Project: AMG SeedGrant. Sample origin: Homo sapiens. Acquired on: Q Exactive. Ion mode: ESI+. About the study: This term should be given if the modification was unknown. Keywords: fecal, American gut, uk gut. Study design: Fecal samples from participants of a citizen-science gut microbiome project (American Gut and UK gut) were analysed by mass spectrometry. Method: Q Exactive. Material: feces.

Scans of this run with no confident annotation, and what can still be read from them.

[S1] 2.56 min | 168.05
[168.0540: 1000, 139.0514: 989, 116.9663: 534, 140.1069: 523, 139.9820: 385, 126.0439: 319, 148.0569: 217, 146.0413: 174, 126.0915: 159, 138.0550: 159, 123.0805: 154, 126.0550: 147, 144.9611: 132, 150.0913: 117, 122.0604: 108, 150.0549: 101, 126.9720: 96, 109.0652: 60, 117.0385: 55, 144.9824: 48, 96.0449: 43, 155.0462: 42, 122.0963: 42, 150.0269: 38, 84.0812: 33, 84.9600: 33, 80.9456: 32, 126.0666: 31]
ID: By mass alone: 122.0604 C7H8NO+, 109.0652 C7H9O+.

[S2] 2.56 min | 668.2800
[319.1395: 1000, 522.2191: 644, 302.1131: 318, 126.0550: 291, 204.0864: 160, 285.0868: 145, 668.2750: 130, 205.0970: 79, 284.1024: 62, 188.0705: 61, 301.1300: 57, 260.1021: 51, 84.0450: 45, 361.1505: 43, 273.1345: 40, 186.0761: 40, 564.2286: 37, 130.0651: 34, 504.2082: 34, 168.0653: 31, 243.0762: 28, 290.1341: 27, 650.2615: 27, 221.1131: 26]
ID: By mass alone: 126.0550 C6H8NO2+.

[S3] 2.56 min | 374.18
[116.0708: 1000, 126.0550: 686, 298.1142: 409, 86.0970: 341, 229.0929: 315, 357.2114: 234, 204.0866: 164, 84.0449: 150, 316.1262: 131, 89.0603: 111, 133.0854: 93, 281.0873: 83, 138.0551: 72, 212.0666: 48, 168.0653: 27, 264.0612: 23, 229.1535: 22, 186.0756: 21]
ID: By mass alone: 138.0551 C7H8NO2+, 126.0550 C6H8NO2+, 116.0708 C5H10NO2+, 89.0603 C4H9O2+, 86.0970 C5H12N+, 84.0449 C4H6NO+.

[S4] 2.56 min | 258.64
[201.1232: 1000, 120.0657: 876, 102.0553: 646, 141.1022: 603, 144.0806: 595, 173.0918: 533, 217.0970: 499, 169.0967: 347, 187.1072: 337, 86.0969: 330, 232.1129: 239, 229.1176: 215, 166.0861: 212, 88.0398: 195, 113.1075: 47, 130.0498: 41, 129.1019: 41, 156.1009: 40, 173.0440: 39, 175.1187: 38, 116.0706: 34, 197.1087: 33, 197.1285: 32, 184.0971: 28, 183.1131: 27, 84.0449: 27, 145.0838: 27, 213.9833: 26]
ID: Unknown.

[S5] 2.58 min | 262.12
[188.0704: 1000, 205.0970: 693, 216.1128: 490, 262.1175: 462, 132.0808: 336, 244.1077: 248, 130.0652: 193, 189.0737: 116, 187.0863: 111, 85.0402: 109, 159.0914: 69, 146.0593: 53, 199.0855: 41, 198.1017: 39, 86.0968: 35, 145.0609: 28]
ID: By mass alone: 159.0914 C10H11N2+, 132.0808 C9H10N+, 130.0652 C9H8N+, 85.0402 C3H5N2O+. Commonly read as 130.0652 (indole methylene), though other structures fit.

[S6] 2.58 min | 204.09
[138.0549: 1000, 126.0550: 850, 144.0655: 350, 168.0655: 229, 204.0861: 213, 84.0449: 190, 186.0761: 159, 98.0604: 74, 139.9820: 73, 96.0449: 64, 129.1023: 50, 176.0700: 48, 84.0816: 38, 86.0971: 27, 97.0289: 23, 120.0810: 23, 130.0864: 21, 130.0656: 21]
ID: By mass alone: 138.0549 C7H8NO2+, 129.1023 C6H13N2O+, 98.0604 C5H8NO+, 96.0449 C5H6NO+, 84.0449 C4H6NO+. Commonly read as 84.0449 (glutamate or glutamine fragment), though other structures fit.

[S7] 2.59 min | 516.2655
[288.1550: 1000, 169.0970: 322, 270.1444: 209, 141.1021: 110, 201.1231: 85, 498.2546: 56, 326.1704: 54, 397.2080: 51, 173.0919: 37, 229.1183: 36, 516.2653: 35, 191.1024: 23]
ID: By mass alone: 141.1021 C7H13N2O+.

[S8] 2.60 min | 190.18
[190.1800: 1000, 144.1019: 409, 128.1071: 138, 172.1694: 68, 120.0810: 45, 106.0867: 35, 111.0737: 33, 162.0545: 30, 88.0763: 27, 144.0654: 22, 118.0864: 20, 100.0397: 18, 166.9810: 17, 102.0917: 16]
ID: By mass alone: 106.0867 C4H12NO2+, 88.0763 C4H10NO+.

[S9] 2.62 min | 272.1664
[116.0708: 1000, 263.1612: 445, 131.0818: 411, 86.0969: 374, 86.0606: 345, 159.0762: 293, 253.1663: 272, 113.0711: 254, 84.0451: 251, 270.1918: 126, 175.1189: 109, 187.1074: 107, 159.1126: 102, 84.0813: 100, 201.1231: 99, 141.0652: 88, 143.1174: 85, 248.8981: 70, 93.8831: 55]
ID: By mass alone: 116.0708 C5H10NO2+, 86.0969 C5H12N+, 86.0606 C4H8NO+, 84.0813 C5H10N+, 84.0451 C4H6NO+. Commonly read as 86.0969 (leucine or isoleucine immonium), 84.0451 (glutamate or glutamine fragment), though other structures fit.

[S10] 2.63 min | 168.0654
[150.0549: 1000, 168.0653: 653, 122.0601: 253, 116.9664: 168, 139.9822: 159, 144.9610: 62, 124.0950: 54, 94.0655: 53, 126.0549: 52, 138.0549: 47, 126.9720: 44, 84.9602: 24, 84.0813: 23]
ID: By mass alone: 126.0549 C6H8NO2+, 122.0601 C7H8NO+, 94.0655 C6H8N+.

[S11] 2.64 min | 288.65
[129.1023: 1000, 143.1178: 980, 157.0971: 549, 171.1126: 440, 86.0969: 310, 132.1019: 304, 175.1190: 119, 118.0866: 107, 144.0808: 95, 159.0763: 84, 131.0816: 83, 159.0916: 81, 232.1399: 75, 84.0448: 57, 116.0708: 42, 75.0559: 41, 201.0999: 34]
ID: By mass alone: 86.0969 C5H12N+, 84.0448 C4H6NO+. Commonly read as 86.0969 (leucine or isoleucine immonium), though other structures fit.

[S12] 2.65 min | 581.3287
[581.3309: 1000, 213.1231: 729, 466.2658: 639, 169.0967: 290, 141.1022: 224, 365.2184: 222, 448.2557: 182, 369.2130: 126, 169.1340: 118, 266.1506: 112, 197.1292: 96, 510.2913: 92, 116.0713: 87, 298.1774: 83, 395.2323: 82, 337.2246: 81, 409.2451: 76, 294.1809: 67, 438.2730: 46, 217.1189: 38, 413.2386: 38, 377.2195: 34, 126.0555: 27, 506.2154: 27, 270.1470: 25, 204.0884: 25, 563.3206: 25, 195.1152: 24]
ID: By mass alone: 169.1340 C9H17N2O+, 141.1022 C7H13N2O+, 116.0713 C5H10NO2+.

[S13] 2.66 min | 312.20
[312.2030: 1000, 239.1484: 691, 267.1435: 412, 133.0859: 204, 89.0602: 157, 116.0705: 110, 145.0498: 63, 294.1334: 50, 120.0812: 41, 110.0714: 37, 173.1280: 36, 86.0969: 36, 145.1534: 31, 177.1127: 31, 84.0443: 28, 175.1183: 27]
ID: By mass alone: 133.0859 C6H13O3+, 120.0812 C8H10N+, 116.0705 C5H10NO2+, 110.0714 C5H8N3+, 89.0602 C4H9O2+, 86.0969 C5H12N+. Commonly read as 133.0859 (polyethylene glycol unit), 89.0602 (polyethylene glycol unit), though other structures fit.

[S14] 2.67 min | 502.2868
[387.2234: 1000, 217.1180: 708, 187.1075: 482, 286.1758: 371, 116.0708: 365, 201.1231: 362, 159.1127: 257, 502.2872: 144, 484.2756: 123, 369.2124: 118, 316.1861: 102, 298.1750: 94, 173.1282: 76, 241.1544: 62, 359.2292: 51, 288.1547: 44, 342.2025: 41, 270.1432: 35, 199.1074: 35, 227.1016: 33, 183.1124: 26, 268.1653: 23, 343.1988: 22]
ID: By mass alone: 159.1127 C7H15N2O2+, 116.0708 C5H10NO2+.

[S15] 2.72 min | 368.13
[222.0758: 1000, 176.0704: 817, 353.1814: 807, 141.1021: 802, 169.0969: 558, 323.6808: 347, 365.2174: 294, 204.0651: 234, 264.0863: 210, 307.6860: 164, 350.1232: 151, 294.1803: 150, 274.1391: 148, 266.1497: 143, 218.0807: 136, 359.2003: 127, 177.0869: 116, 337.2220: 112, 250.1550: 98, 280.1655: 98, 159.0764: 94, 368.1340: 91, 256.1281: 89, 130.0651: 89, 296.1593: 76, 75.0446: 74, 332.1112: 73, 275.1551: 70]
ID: By mass alone: 159.0764 C6H11N2O3+, 141.1021 C7H13N2O+, 130.0651 C9H8N+, 75.0446 C3H7O2+.

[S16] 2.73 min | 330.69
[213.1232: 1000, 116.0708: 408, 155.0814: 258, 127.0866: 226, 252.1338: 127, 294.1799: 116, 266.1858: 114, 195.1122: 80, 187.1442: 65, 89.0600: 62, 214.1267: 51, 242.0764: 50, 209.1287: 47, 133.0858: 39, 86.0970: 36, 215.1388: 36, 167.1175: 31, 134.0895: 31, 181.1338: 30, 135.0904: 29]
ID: By mass alone: 127.0866 C6H11N2O+, 116.0708 C5H10NO2+, 89.0600 C4H9O2+.

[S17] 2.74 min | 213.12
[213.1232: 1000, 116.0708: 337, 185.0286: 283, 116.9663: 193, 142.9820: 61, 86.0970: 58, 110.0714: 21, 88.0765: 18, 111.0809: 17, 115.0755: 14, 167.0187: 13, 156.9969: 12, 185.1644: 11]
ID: By mass alone: 116.0708 C5H10NO2+, 88.0765 C4H10NO+, 86.0970 C5H12N+. Commonly read as 86.0970 (leucine or isoleucine immonium), though other structures fit.

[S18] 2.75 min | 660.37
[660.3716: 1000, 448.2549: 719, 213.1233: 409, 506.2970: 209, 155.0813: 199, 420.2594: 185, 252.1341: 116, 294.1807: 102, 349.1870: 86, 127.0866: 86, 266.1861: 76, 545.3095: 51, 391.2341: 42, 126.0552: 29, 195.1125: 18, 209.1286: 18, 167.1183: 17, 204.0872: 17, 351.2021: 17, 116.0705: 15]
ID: By mass alone: 155.0813 C7H11N2O2+, 127.0866 C6H11N2O+.

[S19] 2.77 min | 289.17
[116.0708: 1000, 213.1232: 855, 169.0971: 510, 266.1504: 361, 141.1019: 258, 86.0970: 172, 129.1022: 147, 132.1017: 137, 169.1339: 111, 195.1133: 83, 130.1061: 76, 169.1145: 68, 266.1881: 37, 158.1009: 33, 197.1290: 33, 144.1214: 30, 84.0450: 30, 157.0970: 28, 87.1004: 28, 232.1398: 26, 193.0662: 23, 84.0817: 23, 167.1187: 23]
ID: By mass alone: 169.1339 C9H17N2O+, 169.0971 C8H13N2O2+, 132.1017 C6H14NO2+, 129.1022 C6H13N2O+, 116.0708 C5H10NO2+, 86.0970 C5H12N+. Commonly read as 86.0970 (leucine or isoleucine immonium), though other structures fit.
